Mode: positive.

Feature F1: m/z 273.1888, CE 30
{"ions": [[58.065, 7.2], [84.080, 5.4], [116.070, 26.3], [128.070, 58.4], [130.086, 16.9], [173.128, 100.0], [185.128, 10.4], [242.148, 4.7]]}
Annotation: The ion is C14H26NO4+. The selected precursor is its M+1 isotope peak. The spectrum may be mixed. Observed at 48 s.

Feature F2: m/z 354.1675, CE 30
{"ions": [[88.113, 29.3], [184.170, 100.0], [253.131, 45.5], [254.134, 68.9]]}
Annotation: Ion formula probably C16H29KNO5+. This ion alone may not settle the call. Observed at 48 s.

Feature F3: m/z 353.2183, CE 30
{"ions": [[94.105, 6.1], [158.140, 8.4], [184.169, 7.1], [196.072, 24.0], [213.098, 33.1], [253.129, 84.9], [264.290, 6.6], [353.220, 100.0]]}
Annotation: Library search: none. Candidate ion formulas, none certain: C17H29N4O4+, score 0.36. Small ions: 158.140 C6H16N5+. Observed at 49 s.

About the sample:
Instrument: Thermo Orbitrap ID-X Tribrid
Run type: pooled QC
Method: positive mode lipidomics, C18
Run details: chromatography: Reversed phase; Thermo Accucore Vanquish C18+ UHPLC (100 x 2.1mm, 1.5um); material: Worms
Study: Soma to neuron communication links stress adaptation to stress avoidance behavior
